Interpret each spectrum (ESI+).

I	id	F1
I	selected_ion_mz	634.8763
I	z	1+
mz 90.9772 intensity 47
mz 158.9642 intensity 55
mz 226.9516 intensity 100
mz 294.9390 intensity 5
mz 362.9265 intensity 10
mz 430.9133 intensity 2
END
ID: Likely inorganic or metal-containing ion. Elutes at 11.4 min.

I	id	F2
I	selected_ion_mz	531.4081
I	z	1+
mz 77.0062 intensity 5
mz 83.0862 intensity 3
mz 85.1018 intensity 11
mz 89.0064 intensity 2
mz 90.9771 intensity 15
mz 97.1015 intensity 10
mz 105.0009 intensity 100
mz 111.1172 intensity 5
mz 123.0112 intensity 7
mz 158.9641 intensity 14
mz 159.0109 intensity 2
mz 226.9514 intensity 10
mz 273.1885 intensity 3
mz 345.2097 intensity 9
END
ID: Likely CCCCCCCCCCCCOC(=O)CCSCCC(=O)OCCCCCCC(O)CCCCC or a close isomer (C30H58O5S, [M+H]+). Class: Carboxylic acids and derivatives. Elutes at 11.4 min.
Annotated peaks: 77.0062 = C2H5OS+; 85.1018 = C6H13+; 97.1015 = C7H13+; 105.0009 = C3H5O2S+; 111.1172 = C8H15+; 123.0112 = C3H7O3S+; 345.2097 = C18H33O4S+
Structure candidates for C30H58O5S [M+H]+, most likely first: Didodecyl 3,3'-sulphinylbispropionate, CCCCCCCCCCCCOC(=O)CC[S+]([O-])CCC(=O)OCCCCCCCCCCCC 0.20; CCCCCCCCCCCCOC(=O)CCSCC(O)C(=O)OCCCCCCCCCCCC 0.07; CCCCCCCCCCCCOC(=O)CCSCCC(=O)OCCCCCCCCCCCCO (in silico) 0.06; CCCCCCCCCCCCOC(=O)CCSCCC(=O)OCCCCCCC(O)CCCCC 0.05; other 0.62

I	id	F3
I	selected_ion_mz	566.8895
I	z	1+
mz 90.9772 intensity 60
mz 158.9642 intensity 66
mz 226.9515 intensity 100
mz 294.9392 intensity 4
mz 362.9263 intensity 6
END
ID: Likely inorganic or metal-containing ion. Elutes at 11.5 min.

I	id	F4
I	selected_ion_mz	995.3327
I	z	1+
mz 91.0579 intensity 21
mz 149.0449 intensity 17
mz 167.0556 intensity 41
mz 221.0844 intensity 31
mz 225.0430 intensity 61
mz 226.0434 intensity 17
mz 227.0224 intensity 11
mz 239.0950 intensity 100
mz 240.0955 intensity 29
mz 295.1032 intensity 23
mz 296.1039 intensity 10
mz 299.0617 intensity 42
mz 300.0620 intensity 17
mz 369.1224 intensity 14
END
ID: Likely siloxane background ion. Elutes at 11.6 min.

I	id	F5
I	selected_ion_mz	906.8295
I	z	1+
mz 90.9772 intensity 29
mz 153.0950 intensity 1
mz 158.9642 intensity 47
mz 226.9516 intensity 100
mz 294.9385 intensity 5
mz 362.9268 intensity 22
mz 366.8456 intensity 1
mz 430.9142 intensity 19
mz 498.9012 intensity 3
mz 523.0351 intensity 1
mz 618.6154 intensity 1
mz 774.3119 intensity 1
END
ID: Likely salt cluster ion: C13H13O26Na14+. A better scan would help confirm this. Elutes at 11.6 min.

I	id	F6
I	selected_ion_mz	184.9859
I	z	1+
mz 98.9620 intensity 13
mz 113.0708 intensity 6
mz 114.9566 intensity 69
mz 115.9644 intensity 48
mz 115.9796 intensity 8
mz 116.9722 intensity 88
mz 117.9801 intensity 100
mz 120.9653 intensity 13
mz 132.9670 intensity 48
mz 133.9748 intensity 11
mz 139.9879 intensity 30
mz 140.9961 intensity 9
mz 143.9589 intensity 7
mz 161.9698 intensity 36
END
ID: Likely inorganic or metal-containing ion. Elutes at 11.6 min.

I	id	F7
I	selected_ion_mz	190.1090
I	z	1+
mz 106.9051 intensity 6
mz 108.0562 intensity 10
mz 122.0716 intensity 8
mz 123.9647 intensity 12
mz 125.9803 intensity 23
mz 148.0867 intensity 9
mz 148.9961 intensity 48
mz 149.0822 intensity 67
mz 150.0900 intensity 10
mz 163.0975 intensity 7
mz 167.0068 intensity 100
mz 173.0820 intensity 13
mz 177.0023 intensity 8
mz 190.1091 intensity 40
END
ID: Ion formula probably C9H12N5+. This spectrum alone may not be enough to confirm it. Some main peaks are unassigned, so the spectrum may be mixed. Elutes at 11.6 min.

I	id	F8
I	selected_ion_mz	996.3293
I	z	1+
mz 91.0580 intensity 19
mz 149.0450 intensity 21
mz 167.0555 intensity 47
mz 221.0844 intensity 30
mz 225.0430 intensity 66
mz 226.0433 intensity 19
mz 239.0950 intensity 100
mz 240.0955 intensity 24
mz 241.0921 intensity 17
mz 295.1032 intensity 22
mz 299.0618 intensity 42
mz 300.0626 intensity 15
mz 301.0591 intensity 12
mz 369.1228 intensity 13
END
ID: Likely siloxane background ion. Elutes at 11.6 min.

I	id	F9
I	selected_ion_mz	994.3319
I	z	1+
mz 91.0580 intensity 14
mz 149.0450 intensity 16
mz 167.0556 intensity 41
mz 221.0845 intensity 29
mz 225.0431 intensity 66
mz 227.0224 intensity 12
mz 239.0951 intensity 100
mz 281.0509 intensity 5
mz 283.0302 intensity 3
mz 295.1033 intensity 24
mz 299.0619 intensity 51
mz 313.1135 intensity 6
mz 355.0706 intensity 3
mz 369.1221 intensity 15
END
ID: Likely siloxane background ion. Elutes at 11.7 min.

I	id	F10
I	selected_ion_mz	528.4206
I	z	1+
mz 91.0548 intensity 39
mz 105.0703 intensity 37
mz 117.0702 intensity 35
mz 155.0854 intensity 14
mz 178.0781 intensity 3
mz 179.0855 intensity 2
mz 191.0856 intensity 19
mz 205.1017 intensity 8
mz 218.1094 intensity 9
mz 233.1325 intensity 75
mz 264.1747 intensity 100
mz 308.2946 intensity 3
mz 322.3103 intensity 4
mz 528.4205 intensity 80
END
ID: Formula candidates: C37H54NO+ 0.85. If C37H54NO+: fragment formulas: 264.1747 C19H22N+, 233.1325 C18H17+, 205.1017 C16H13+, 191.0856 C15H11+, 155.0854 C12H11+, 117.0702 C9H9+, 105.0703 C8H9+, 91.0548 C7H7+. Elutes at 11.7 min.

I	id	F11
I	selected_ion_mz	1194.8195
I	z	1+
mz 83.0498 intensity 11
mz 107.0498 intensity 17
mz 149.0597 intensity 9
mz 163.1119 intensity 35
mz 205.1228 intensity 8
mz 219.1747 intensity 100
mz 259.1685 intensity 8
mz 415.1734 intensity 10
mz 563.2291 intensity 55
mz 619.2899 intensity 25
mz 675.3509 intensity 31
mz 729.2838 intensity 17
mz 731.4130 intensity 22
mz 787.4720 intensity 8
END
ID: By mass alone: 163.1119 C11H15O+, 107.0498 C7H7O+, 83.0498 C5H7O+. Elutes at 11.7 min.

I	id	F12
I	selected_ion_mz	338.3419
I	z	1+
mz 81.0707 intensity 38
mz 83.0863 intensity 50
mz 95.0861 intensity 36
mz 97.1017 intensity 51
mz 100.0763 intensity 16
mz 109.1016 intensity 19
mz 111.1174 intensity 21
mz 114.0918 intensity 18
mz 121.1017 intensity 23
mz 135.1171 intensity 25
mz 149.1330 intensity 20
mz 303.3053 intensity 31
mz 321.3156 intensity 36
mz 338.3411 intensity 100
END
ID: Ion C22H44NO+, likely [M+H]+ of C22H43NO; structure open. Elutes at 11.7 min.
Annotated peaks: 81.0707 = C6H9+; 83.0863 = C6H11+; 95.0861 = C7H11+; 97.1017 = C7H13+; 100.0763 = C5H10NO+; 109.1016 = C8H13+; 111.1174 = C8H15+; 114.0918 = C6H12NO+; 121.1017 = C9H13+; 135.1171 = C10H15+; 149.1330 = C11H17+; 303.3053 = C22H39+ (H2O + NH3 lost); 321.3156 = C22H41O+ (NH3 lost); 338.3411 = C22H44NO+ (precursor)

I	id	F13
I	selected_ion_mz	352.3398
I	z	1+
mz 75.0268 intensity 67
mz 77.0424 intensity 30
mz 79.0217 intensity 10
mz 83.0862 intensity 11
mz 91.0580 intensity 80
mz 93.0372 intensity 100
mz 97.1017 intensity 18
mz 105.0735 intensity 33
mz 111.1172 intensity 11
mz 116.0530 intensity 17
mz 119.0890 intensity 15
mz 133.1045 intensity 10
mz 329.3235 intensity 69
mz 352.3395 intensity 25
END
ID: By mass alone: 111.1172 C8H15+, 97.1017 C7H13+, 83.0862 C6H11+. Elutes at 11.7 min.

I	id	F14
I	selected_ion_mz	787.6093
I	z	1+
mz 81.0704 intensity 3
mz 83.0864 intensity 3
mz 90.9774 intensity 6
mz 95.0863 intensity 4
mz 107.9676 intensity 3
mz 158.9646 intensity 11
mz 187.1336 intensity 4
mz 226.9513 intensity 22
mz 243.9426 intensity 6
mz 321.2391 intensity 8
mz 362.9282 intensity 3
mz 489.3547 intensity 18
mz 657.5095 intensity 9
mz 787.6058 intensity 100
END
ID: By mass alone: 95.0863 C7H11+, 81.0704 C6H9+. Elutes at 11.9 min.

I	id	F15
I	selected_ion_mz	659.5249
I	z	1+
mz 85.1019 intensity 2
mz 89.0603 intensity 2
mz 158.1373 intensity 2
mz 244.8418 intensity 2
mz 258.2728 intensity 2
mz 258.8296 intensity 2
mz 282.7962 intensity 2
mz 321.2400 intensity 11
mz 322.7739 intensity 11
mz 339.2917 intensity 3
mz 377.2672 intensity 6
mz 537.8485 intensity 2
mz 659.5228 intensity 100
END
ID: Ion formula probably C41H71O6+. Elutes at 11.9 min.

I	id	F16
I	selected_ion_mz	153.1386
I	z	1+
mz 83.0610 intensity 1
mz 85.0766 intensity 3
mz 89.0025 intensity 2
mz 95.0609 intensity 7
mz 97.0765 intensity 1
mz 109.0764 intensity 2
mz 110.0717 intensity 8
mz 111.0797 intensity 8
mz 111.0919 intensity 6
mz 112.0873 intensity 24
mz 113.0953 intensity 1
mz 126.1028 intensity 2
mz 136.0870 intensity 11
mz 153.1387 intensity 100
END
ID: Ion formula probably C9H17N2+. This spectrum alone may not be enough to confirm it. Elutes at 11.9 min.

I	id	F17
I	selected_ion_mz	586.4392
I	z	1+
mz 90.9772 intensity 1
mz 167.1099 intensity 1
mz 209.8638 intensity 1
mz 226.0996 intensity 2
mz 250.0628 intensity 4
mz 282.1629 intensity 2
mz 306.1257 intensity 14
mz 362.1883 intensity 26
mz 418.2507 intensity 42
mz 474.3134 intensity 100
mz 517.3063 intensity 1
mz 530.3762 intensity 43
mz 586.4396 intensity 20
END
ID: Ion C36H61NO3P+, likely [M+H]+ of C36H60NO3P; structure open. Class: Benzene and substituted derivatives. Elutes at 11.9 min.
Annotated peaks: 306.1257 = C16H21NO3P+; 362.1883 = C20H29NO3P+; 418.2507 = C24H37NO3P+; 474.3134 = C28H45NO3P+; 530.3762 = C32H53NO3P+ (C4H8 lost); 586.4396 = C36H61NO3P+ (precursor)
Structure candidates for C36H60NO3P [M+H]+, most likely first: CCCCN(CCCC)P(=O)(Oc1ccc(C(C)(C)C)cc1C(C)(C)C)Oc1ccc(C(C)(C)C)cc1C(C)(C)C (in silico) 0.11; CC(C)(C)c1cc(C(C)(C)C)c(OP(N)(=O)Oc2c(C(C)(C)C)cc(C(C)(C)C)cc2C(C)(C)C)c(C(C)(C)C)c1 (in silico) 0.03; other 0.86

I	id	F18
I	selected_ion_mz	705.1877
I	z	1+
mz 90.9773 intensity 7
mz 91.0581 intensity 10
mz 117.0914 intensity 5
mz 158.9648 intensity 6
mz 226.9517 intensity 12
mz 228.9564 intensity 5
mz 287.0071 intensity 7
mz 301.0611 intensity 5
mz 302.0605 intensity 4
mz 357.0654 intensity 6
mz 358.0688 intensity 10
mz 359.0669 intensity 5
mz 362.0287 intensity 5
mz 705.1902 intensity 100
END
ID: By mass alone: 117.0914 C6H13O2+. Elutes at 11.9 min.

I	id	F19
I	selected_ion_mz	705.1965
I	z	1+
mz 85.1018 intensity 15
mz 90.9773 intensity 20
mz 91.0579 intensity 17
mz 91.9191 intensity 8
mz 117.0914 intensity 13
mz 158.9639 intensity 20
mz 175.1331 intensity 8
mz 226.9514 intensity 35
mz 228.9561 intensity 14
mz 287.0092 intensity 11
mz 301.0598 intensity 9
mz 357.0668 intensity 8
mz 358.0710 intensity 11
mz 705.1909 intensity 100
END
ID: By mass alone: 117.0914 C6H13O2+, 85.1018 C6H13+. Elutes at 12.0 min.

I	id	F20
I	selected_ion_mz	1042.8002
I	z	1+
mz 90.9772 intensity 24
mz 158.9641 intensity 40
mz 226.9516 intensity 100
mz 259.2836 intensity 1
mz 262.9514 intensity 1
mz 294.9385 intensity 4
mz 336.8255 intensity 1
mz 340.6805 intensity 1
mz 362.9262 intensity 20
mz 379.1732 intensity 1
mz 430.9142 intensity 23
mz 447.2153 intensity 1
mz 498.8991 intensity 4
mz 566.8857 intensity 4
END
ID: Likely salt cluster ion: C15H11O26F6Na14+. Elutes at 12.0 min.

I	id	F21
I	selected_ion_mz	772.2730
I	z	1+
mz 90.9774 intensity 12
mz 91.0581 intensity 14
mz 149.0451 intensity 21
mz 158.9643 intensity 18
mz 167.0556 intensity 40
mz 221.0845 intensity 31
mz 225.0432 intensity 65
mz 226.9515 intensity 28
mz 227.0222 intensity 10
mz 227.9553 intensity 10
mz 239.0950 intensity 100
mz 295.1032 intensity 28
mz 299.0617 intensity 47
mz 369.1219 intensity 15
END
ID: Likely siloxane background ion. Elutes at 12.0 min.

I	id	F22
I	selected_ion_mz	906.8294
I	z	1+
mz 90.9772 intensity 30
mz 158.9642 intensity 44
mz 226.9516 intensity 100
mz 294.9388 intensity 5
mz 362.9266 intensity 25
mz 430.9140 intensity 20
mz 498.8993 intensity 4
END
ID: Likely salt cluster ion: C13H13O26Na14+. A better scan would help confirm this. Elutes at 12.0 min.

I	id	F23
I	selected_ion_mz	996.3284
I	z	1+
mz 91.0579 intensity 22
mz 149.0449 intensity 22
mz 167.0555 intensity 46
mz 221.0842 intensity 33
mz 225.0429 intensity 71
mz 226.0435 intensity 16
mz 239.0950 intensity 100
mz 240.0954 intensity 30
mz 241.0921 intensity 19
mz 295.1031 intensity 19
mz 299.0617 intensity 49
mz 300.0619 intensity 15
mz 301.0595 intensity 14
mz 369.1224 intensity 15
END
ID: Likely siloxane background ion. Elutes at 12.1 min.

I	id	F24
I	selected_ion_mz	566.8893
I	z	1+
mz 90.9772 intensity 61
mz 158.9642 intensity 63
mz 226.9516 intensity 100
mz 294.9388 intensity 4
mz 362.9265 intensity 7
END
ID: Likely inorganic or metal-containing ion. Elutes at 12.2 min.

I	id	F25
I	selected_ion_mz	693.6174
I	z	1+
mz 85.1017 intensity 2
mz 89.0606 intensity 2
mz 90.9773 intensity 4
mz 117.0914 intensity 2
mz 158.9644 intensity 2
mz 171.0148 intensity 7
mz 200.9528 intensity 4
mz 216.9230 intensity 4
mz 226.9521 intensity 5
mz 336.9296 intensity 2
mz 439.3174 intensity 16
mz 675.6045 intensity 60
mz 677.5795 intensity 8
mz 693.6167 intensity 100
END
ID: Likely inorganic or metal-containing ion. Elutes at 12.2 min.

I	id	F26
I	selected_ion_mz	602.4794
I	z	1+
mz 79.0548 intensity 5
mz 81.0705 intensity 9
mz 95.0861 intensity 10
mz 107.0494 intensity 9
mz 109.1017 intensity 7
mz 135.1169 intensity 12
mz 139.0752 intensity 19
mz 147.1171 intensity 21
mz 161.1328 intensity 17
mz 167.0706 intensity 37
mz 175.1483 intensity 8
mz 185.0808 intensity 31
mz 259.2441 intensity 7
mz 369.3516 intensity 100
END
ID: Formula candidates: C37H64NO5+ 0.65. If right, neutral C37H60O5, [M+NH4]+. If C37H64NO5+: peaks explained: 369.3516 C27H45+, 185.0808 C9H13O4+, 175.1483 C13H19+, 167.0706 C9H11O3+, 161.1328 C12H17+, 147.1171 C11H15+, 139.0752 C8H11O2+, 135.1169 C10H15+, 109.1017 C8H13+, 107.0494 C7H7O+, 95.0861 C7H11+, 81.0705 C6H9+, 79.0548 C6H7+. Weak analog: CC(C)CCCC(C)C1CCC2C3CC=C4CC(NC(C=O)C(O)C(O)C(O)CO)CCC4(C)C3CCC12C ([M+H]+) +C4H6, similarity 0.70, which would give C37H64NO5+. Elutes at 12.2 min.

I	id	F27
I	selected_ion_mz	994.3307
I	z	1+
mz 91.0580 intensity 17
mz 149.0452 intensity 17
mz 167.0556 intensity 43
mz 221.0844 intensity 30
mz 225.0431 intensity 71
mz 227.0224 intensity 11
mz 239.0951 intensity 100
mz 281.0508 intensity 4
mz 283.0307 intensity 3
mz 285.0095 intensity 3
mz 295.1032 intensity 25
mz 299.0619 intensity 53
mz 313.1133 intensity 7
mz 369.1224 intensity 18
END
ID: Likely siloxane background ion. Elutes at 12.3 min.

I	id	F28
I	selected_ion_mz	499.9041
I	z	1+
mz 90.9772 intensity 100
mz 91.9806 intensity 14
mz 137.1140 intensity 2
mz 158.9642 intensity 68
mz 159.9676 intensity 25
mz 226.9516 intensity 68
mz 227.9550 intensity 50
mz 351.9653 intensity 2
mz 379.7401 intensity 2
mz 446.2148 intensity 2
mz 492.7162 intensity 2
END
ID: Likely inorganic or metal-containing ion. Elutes at 12.3 min.

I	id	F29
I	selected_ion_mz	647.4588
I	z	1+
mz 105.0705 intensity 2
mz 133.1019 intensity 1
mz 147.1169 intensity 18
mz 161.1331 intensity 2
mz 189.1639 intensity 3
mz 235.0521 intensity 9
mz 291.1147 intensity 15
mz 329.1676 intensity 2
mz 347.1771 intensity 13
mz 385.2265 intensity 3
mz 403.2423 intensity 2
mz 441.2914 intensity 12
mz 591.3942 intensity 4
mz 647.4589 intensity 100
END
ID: Tentatively Irgafos 168, CC(C)(C)c1ccc(OP(Oc2ccc(C(C)(C)C)cc2C(C)(C)C)Oc2ccc(C(C)(C)C)cc2C(C)(C)C)c(C(C)(C)C)c1 (C42H63O3P, [M+H]+). Class: Benzene and substituted derivatives. Elutes at 12.3 min.
Annotated peaks: 105.0705 = C8H9+; 133.1019 = C10H13+; 147.1169 = C11H15+; 161.1331 = C12H17+; 189.1639 = C14H21+; 235.0521 = C12H12O3P+; 291.1147 = C16H20O3P+; 347.1771 = C20H28O3P+; 647.4589 = C42H64O3P+ (precursor)
Structure candidates for C42H63O3P [M+H]+, most likely first: Irgafos 168, CC(C)(C)c1ccc(OP(Oc2ccc(C(C)(C)C)cc2C(C)(C)C)Oc2ccc(C(C)(C)C)cc2C(C)(C)C)c(C(C)(C)C)c1 0.61; tris(3,5-ditert-butylphenyl) phosphite, CC(C)(C)c1cc(OP(Oc2cc(C(C)(C)C)cc(C(C)(C)C)c2)Oc2cc(C(C)(C)C)cc(C(C)(C)C)c2)cc(C(C)(C)C)c1 0.04; other 0.35

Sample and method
Sample origin: Mus musculus
MS platform: Q Exactive
Study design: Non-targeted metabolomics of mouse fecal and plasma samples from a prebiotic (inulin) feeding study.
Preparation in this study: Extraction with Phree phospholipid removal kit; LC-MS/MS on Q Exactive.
Extract: Phree phospholipid removal kit
Treatment: inulin prebiotic
Material: plasma
Title: Plasma and Fecal Samples
Accession: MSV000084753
